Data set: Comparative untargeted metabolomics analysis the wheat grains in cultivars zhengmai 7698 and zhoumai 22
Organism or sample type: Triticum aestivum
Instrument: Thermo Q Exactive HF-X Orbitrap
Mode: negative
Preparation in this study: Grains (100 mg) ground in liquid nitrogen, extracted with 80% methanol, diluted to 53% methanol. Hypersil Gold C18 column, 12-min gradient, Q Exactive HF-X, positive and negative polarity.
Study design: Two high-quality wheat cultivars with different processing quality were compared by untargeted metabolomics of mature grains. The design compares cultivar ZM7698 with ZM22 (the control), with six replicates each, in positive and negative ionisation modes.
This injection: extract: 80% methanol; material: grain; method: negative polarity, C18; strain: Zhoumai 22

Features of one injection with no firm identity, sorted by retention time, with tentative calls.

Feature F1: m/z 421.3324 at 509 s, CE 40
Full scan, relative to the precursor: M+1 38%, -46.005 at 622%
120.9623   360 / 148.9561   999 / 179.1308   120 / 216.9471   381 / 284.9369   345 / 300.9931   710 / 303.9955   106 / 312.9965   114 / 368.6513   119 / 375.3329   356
Composition C26H45O4-; not identified further. Another ion of the same compound would help confirm this. Some main peaks are unassigned, so the spectrum may be mixed.

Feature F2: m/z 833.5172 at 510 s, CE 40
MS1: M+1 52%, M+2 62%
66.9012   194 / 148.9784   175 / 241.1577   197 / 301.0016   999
Ion formula probably C43H78O13P-. A better scan would help confirm this.

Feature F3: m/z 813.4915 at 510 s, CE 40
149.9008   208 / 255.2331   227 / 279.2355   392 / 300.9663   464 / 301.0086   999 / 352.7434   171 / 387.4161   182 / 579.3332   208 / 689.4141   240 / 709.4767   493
Ion formula probably C43H74O12P-. The spectrum may be mixed.

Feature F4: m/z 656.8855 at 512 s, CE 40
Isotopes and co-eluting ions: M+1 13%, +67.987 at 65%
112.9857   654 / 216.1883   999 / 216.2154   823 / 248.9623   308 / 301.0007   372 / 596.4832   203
Likely inorganic or metal-containing ion. A better scan would help confirm this.

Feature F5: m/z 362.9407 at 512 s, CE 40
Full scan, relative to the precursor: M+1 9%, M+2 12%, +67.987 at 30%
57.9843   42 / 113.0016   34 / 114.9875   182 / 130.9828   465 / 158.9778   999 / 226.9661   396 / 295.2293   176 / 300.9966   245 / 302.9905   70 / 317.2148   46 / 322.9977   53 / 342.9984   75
Likely inorganic or metal-containing ion.

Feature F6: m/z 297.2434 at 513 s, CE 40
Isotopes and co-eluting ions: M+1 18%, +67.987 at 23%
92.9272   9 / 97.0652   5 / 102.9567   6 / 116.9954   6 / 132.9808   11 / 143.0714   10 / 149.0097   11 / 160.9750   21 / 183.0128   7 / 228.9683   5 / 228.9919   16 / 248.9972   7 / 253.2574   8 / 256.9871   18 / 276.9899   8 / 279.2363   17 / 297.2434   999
Composition C18H33O3-; not identified further. A better scan would help confirm this.

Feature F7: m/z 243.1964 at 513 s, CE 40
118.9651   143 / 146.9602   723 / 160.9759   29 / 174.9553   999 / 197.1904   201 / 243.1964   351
Likely inorganic or metal-containing ion. The spectrum may be mixed.

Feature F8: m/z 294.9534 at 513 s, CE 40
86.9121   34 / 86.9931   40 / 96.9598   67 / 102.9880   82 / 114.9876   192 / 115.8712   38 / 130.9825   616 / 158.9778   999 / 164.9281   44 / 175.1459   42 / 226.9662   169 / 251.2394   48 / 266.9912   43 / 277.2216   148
Likely inorganic or metal-containing ion. The spectrum may be mixed.
